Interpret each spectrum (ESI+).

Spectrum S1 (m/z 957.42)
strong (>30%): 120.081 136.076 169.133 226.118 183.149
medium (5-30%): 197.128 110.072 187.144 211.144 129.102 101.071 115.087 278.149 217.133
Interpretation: Small ions: 169.133 C9H17N2O+, 136.076 C8H10NO+, 129.102 C6H13N2O+, 120.081 C8H10N+, 115.087 C5H11N2O+, 101.071 C4H9N2O+. Possible markers: 136.076 (tyrosine immonium), 120.081 (phenylalanine immonium). RT 241 s.

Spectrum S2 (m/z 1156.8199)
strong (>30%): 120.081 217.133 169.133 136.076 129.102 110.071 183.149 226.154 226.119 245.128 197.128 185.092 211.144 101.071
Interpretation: Small ions: 136.076 C8H10NO+, 129.102 C6H13N2O+, 120.081 C8H10N+, 101.071 C4H9N2O+. Possible markers: 136.076 (tyrosine immonium), 120.081 (phenylalanine immonium). RT 241 s.

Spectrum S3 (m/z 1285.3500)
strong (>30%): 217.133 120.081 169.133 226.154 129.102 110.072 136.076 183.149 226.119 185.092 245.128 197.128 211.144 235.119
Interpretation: Small ions: 169.133 C9H17N2O+, 136.076 C8H10NO+, 129.102 C6H13N2O+, 120.081 C8H10N+. Possible markers: 136.076 (tyrosine immonium), 120.081 (phenylalanine immonium). RT 241 s.

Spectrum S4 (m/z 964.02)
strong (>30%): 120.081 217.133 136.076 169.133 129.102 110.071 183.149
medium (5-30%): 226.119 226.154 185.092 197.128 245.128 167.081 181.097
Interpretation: Small ions: 169.133 C9H17N2O+, 167.081 C8H11N2O2+, 136.076 C8H10NO+, 129.102 C6H13N2O+, 120.081 C8H10N+. Possible markers: 136.076 (tyrosine immonium), 120.081 (phenylalanine immonium). RT 241 s.

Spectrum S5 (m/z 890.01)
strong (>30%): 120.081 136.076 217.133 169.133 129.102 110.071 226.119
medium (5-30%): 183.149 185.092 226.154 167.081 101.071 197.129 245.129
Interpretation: Small ions: 169.133 C9H17N2O+, 167.081 C8H11N2O2+, 136.076 C8H10NO+, 129.102 C6H13N2O+, 120.081 C8H10N+, 101.071 C4H9N2O+. Possible markers: 136.076 (tyrosine immonium), 120.081 (phenylalanine immonium). RT 241 s.

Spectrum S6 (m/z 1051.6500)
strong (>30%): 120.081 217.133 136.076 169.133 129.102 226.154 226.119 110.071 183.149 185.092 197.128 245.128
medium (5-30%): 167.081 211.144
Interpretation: Small ions: 169.133 C9H17N2O+, 136.076 C8H10NO+, 129.102 C6H13N2O+, 120.081 C8H10N+. Possible markers: 136.076 (tyrosine immonium), 120.081 (phenylalanine immonium). RT 241 s.

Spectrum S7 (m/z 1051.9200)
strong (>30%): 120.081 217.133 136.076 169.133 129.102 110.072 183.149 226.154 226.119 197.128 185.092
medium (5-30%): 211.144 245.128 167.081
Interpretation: Small ions: 169.133 C9H17N2O+, 167.081 C8H11N2O2+, 136.076 C8H10NO+, 129.102 C6H13N2O+, 120.081 C8H10N+. Possible markers: 136.076 (tyrosine immonium), 120.081 (phenylalanine immonium). RT 242 s.

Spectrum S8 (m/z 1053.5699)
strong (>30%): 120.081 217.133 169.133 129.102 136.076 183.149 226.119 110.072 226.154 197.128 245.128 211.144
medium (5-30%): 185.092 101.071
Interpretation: Small ions: 169.133 C9H17N2O+, 136.076 C8H10NO+, 129.102 C6H13N2O+, 120.081 C8H10N+, 101.071 C4H9N2O+. Possible markers: 136.076 (tyrosine immonium), 120.081 (phenylalanine immonium). RT 242 s.

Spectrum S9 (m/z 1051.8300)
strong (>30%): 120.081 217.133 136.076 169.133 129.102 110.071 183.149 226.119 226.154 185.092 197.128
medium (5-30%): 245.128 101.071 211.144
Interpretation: Small ions: 169.133 C9H17N2O+, 136.076 C8H10NO+, 129.102 C6H13N2O+, 120.081 C8H10N+, 101.071 C4H9N2O+. Possible markers: 136.076 (tyrosine immonium), 120.081 (phenylalanine immonium). RT 242 s.

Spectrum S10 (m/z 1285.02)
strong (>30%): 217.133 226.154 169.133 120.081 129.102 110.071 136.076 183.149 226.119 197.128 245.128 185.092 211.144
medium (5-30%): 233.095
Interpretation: Small ions: 169.133 C9H17N2O+, 136.076 C8H10NO+, 129.102 C6H13N2O+, 120.081 C8H10N+. Possible markers: 136.076 (tyrosine immonium), 120.081 (phenylalanine immonium). RT 242 s.

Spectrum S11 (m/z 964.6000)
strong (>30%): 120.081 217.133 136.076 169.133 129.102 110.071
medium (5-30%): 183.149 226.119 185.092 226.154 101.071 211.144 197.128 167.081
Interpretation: Small ions: 167.081 C8H11N2O2+, 136.076 C8H10NO+, 129.102 C6H13N2O+, 120.081 C8H10N+, 101.071 C4H9N2O+. Possible markers: 136.076 (tyrosine immonium), 120.081 (phenylalanine immonium). RT 242 s.

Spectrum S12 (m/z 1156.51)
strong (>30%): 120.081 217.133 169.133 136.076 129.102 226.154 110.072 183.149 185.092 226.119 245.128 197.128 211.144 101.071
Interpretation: Small ions: 169.133 C9H17N2O+, 136.076 C8H10NO+, 129.102 C6H13N2O+, 120.081 C8H10N+, 101.071 C4H9N2O+. Possible markers: 136.076 (tyrosine immonium), 120.081 (phenylalanine immonium). RT 242 s.

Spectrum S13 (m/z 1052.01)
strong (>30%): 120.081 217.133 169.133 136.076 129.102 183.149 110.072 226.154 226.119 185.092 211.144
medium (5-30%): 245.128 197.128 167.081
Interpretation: Small ions: 169.133 C9H17N2O+, 167.081 C8H11N2O2+, 136.076 C8H10NO+, 129.102 C6H13N2O+, 120.081 C8H10N+. Possible markers: 136.076 (tyrosine immonium), 120.081 (phenylalanine immonium). RT 242 s.

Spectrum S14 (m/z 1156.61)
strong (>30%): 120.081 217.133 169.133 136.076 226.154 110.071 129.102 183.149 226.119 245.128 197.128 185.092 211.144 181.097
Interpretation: Small ions: 169.133 C9H17N2O+, 136.076 C8H10NO+, 129.102 C6H13N2O+, 120.081 C8H10N+. Possible markers: 136.076 (tyrosine immonium), 120.081 (phenylalanine immonium). RT 242 s.

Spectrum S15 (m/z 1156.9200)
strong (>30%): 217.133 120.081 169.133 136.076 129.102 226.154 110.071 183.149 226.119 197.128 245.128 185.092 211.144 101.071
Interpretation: Small ions: 136.076 C8H10NO+, 129.102 C6H13N2O+, 120.081 C8H10N+, 101.071 C4H9N2O+. Possible markers: 136.076 (tyrosine immonium), 120.081 (phenylalanine immonium). RT 243 s.

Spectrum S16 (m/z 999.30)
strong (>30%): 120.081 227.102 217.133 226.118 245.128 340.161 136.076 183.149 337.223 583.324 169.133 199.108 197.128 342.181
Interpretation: Small ions: 169.133 C9H17N2O+, 136.076 C8H10NO+, 120.081 C8H10N+. Possible markers: 136.076 (tyrosine immonium), 120.081 (phenylalanine immonium). RT 243 s.

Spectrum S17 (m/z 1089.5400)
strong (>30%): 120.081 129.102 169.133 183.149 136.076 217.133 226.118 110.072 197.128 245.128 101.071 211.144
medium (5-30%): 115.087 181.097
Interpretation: Small ions: 136.076 C8H10NO+, 129.102 C6H13N2O+, 120.081 C8H10N+, 115.087 C5H11N2O+, 101.071 C4H9N2O+. Possible markers: 136.076 (tyrosine immonium), 120.081 (phenylalanine immonium). RT 243 s.

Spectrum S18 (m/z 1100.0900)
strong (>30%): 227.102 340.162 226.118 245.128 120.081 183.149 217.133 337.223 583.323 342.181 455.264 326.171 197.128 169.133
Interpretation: Small ions: 120.081 C8H10N+. Possible markers: 120.081 (phenylalanine immonium). RT 243 s.

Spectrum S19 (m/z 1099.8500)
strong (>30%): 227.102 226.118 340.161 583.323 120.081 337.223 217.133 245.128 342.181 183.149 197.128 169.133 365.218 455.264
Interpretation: Small ions: 120.081 C8H10N+. Possible markers: 120.081 (phenylalanine immonium). RT 243 s.

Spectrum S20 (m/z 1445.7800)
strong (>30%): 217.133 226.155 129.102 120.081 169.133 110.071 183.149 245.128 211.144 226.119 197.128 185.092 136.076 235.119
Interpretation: Small ions: 169.133 C9H17N2O+, 136.076 C8H10NO+, 129.102 C6H13N2O+, 120.081 C8H10N+. Possible markers: 136.076 (tyrosine immonium), 120.081 (phenylalanine immonium). RT 243 s.

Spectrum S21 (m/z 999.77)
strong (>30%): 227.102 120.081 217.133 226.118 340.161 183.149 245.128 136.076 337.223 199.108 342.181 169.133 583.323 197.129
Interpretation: Small ions: 169.133 C9H17N2O+, 136.076 C8H10NO+, 120.081 C8H10N+. Possible markers: 136.076 (tyrosine immonium), 120.081 (phenylalanine immonium). RT 244 s.

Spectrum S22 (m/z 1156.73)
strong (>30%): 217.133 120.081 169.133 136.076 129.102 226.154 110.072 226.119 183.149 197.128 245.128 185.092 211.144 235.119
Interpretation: Small ions: 169.133 C9H17N2O+, 136.076 C8H10NO+, 129.102 C6H13N2O+, 120.081 C8H10N+. Possible markers: 136.076 (tyrosine immonium), 120.081 (phenylalanine immonium). RT 244 s.

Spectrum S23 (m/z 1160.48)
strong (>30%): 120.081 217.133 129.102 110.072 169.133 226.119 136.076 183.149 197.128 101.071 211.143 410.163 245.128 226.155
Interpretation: Small ions: 169.133 C9H17N2O+, 136.076 C8H10NO+, 129.102 C6H13N2O+, 120.081 C8H10N+, 101.071 C4H9N2O+. Possible markers: 136.076 (tyrosine immonium), 120.081 (phenylalanine immonium). RT 244 s.

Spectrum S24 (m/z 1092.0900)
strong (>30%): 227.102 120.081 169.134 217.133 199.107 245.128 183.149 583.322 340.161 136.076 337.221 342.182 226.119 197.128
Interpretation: Small ions: 169.134 C9H17N2O+, 136.076 C8H10NO+, 120.081 C8H10N+. Possible markers: 136.076 (tyrosine immonium), 120.081 (phenylalanine immonium). RT 244 s.

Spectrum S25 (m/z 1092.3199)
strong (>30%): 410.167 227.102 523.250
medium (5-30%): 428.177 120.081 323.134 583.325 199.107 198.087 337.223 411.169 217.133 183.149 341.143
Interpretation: Small ions: 120.081 C8H10N+. Possible markers: 120.081 (phenylalanine immonium). RT 251 s.

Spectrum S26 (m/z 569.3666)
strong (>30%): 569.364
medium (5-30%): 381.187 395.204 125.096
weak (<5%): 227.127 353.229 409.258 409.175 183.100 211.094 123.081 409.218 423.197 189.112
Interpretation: Small ions: 125.096 C8H13O+, 123.081 C8H11O+. RT 263 s.

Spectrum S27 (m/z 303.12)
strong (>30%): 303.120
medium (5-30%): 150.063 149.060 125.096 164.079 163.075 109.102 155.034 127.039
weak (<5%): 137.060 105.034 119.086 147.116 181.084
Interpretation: Small ions: 155.034 C7H7O4+, 147.116 C11H15+, 127.039 C6H7O3+, 125.096 C8H13O+, 119.086 C9H11+, 109.102 C8H13+. RT 269 s.

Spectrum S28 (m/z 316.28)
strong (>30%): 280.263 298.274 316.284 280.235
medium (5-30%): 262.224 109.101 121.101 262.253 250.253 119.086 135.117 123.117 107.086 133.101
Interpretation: Small ions: 109.101 C8H13+, 107.086 C8H11+. RT 271 s.

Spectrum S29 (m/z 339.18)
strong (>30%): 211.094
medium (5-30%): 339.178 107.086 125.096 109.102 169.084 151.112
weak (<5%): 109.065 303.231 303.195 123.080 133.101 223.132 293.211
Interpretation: Small ions: 151.112 C10H15O+, 125.096 C8H13O+, 109.102 C8H13+, 107.086 C8H11+. RT 272 s.

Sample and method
Listed for the study as a whole: Homo sapiens, Felis catus
MS platform: qExactive
Sample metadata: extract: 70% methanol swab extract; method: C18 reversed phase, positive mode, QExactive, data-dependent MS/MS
Study: Fermentation Festival Samples GNPS
